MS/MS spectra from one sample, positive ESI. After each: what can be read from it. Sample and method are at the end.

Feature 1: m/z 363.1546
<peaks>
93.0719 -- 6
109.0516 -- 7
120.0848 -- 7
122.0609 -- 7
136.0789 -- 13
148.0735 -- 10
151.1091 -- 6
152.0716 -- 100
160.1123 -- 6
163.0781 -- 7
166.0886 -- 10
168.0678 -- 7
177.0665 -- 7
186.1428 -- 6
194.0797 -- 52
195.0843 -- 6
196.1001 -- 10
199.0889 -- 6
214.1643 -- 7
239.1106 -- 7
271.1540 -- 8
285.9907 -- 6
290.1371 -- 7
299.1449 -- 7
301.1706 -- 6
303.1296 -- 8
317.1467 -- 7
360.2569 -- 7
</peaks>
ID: Ion formula probably C18H23N2O6+. Retention time: 3.2 min.
Peak formulas, by exact mass: 177.0665 C9H9N2O2+ (loss of C9H14O4); 160.1123 C11H14N+; 152.0716 C8H10NO2+; 122.0609 C7H8NO+

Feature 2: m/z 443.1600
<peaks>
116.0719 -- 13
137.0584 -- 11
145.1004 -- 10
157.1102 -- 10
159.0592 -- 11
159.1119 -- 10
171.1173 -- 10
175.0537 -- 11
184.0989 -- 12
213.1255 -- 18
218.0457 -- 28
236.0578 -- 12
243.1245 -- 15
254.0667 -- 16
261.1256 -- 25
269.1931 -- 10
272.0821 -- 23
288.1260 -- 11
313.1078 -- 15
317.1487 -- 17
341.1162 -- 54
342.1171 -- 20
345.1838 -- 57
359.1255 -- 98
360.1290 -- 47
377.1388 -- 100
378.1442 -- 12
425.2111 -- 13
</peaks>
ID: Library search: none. No confident formula. Mass differences fit H3PO4 to 345.1838. By mass alone: 171.1173 C13H15+. Retention time: 3.5 min.

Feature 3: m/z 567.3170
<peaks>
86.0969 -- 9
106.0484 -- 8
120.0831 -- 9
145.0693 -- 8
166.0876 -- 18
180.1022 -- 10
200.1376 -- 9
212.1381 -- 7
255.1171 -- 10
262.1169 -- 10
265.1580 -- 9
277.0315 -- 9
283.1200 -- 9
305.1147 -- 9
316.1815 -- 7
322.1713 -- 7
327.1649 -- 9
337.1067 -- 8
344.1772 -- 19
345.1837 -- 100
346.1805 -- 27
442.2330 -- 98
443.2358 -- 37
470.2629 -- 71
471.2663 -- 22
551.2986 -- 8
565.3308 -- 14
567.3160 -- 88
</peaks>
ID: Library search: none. No confident formula. By mass alone: 86.0969 C5H12N+. Retention time: 3.9 min.

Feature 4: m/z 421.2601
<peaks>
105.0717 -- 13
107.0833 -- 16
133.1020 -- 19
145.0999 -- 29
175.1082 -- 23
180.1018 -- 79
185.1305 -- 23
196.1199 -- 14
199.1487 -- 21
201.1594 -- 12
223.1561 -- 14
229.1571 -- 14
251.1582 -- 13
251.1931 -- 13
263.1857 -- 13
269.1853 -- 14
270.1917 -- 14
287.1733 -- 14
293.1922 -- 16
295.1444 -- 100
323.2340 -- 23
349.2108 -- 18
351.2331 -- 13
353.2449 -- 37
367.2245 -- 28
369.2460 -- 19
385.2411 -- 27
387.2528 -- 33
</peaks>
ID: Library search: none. No confident formula. Mass differences fit 2 H2O to 385.2411. By mass alone: 133.1020 C10H13+. Retention time: 4.1 min.

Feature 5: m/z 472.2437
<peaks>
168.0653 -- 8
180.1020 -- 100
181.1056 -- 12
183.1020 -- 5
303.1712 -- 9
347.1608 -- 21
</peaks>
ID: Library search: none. Ranked ion formulas (unconfirmed): C25H34N3O6+ (89% of fragment height). Retention time: 4.1 min.

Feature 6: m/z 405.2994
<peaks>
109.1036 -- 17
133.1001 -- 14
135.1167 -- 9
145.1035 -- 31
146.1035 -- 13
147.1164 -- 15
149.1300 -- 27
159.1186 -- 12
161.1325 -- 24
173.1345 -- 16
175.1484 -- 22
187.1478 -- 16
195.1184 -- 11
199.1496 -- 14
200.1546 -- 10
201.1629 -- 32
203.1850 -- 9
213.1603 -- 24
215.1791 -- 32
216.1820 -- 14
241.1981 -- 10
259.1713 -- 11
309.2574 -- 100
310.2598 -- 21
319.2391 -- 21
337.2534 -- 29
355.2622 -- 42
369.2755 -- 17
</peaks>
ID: C25H41O4+; most likely C25H40O4 as [M+H]+. No structure assigned. Retention time: 6.6 min.

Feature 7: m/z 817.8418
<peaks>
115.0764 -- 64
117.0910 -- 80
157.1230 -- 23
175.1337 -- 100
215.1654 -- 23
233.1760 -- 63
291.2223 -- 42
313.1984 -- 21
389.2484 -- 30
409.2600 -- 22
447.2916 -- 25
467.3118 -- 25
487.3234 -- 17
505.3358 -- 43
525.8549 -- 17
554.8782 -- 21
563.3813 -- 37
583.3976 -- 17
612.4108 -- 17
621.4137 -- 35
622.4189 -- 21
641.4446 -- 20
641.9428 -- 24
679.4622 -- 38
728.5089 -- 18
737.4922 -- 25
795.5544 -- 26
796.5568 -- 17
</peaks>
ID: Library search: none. No confident formula. By mass alone: 157.1230 C9H17O2+, 117.0910 C6H13O2+. Retention time: 9.6 min.

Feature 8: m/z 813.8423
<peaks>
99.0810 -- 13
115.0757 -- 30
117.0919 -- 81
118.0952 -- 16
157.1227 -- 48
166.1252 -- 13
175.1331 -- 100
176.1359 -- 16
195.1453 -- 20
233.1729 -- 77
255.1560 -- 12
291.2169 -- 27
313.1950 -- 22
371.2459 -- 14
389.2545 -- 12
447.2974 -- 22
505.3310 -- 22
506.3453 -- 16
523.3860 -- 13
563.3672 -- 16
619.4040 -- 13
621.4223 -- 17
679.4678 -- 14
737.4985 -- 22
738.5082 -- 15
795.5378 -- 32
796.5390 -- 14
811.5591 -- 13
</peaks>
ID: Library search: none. No confident formula. By mass alone: 157.1227 C9H17O2+, 115.0757 C6H11O2+, 99.0810 C6H11O+. Retention time: 9.9 min.

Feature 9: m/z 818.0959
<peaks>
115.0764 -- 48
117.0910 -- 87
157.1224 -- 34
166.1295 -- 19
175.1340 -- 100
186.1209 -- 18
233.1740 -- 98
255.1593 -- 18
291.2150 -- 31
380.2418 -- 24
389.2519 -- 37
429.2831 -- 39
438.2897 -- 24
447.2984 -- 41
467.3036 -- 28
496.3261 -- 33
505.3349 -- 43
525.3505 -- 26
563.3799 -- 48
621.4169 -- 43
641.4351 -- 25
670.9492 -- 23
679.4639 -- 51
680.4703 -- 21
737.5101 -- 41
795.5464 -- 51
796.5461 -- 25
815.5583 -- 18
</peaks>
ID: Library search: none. No confident formula. By mass alone: 157.1224 C9H17O2+, 117.0910 C6H13O2+. Retention time: 10.1 min.

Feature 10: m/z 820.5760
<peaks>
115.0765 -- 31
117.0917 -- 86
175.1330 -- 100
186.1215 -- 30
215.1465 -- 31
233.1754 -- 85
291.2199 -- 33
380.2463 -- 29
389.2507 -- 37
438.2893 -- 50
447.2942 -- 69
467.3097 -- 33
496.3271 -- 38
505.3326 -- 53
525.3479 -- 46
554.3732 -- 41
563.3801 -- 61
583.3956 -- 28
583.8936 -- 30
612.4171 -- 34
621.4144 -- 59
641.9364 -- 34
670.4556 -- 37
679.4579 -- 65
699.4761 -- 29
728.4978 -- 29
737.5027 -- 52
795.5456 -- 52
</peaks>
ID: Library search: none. No confident formula. By mass alone: 117.0917 C6H13O2+. Retention time: 10.2 min.

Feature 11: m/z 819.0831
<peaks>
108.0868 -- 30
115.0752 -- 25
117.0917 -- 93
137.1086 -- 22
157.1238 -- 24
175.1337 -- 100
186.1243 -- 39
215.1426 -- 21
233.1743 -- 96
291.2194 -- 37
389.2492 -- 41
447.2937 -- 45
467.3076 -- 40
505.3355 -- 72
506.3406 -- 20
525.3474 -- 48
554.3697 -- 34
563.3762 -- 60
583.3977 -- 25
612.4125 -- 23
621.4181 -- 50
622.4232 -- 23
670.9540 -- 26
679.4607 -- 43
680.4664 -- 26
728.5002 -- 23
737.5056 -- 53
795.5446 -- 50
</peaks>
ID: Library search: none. No confident formula. By mass alone: 117.0917 C6H13O2+. Retention time: 10.2 min.

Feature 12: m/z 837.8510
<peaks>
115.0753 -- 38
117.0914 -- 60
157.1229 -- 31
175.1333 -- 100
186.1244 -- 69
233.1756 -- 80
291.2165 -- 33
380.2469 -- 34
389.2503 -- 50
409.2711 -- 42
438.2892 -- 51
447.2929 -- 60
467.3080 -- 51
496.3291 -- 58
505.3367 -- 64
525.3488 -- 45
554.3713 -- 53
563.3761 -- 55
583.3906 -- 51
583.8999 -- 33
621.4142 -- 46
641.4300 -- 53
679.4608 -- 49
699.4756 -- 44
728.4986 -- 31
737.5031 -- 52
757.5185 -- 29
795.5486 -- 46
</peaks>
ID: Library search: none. No confident formula. By mass alone: 157.1229 C9H17O2+, 117.0914 C6H13O2+, 115.0753 C6H11O2+. Retention time: 11.3 min.

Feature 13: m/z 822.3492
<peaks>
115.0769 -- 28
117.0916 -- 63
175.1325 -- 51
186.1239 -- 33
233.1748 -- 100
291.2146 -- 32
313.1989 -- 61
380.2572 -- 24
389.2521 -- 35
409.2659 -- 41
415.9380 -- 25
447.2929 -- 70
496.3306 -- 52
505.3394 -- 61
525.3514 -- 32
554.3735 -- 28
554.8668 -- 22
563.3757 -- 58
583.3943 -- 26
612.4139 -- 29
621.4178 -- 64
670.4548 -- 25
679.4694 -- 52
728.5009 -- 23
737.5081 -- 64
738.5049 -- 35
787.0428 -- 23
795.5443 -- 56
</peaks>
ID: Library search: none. No confident formula. By mass alone: 117.0916 C6H13O2+. Retention time: 11.4 min.

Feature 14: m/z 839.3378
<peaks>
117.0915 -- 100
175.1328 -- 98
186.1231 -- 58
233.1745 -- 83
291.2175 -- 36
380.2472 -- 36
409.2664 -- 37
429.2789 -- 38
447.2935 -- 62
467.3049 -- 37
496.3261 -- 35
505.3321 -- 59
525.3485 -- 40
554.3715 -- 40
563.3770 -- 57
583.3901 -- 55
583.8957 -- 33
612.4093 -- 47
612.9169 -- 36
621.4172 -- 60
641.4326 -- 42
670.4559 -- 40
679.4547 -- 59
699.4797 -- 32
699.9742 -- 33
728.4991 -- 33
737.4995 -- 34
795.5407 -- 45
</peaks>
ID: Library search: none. No confident formula. By mass alone: 117.0915 C6H13O2+. Retention time: 11.5 min.

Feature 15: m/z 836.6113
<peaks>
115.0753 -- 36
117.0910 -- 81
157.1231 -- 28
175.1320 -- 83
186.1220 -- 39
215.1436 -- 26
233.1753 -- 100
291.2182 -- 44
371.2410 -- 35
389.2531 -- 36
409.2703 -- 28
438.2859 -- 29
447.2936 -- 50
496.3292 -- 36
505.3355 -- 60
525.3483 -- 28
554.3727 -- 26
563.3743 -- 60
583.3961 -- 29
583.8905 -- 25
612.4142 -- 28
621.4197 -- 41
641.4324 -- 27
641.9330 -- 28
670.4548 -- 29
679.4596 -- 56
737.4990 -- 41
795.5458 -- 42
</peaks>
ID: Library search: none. No confident formula. By mass alone: 157.1231 C9H17O2+, 117.0910 C6H13O2+, 115.0753 C6H11O2+. Retention time: 11.5 min.

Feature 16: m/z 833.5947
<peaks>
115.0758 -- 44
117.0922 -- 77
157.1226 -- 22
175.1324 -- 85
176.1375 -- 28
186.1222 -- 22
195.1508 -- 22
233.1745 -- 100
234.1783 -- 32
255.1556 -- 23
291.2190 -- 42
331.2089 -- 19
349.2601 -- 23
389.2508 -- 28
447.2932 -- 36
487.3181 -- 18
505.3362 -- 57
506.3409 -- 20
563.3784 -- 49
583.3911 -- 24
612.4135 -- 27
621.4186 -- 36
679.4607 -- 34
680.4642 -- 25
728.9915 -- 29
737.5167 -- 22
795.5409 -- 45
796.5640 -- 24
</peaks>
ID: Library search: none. No confident formula. By mass alone: 157.1226 C9H17O2+, 115.0758 C6H11O2+. Retention time: 11.6 min.

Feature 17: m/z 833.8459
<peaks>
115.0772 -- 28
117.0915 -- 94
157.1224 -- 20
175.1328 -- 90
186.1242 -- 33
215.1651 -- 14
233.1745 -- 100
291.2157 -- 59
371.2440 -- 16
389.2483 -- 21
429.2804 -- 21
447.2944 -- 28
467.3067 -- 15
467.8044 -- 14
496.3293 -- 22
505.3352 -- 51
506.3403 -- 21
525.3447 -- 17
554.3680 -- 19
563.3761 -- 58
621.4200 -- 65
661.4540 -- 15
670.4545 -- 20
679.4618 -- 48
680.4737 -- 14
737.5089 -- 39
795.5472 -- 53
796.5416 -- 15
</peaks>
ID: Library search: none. No confident formula. By mass alone: 157.1224 C9H17O2+, 117.0915 C6H13O2+. Retention time: 11.8 min.

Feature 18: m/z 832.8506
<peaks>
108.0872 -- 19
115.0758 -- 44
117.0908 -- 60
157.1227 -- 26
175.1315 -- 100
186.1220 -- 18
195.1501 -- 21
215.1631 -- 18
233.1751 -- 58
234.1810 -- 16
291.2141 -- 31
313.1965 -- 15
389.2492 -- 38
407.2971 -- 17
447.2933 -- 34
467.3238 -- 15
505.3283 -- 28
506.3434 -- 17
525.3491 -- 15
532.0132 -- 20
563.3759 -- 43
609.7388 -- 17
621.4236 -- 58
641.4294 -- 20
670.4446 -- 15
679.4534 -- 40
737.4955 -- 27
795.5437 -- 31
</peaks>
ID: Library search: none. No confident formula. By mass alone: 157.1227 C9H17O2+, 115.0758 C6H11O2+. Retention time: 11.9 min.

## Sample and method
Species: Mus musculus
Acquired on: impact
Run details: method: C18 RP-UHPLC, Bruker Maxis Impact, positive ESI; material: caecum tissue; extract: methanol-water (1:1); health: healthy
Title: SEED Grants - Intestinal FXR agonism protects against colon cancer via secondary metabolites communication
Tags: SEED Grants, Mouse, GNPS, Metabolomics
MassIVE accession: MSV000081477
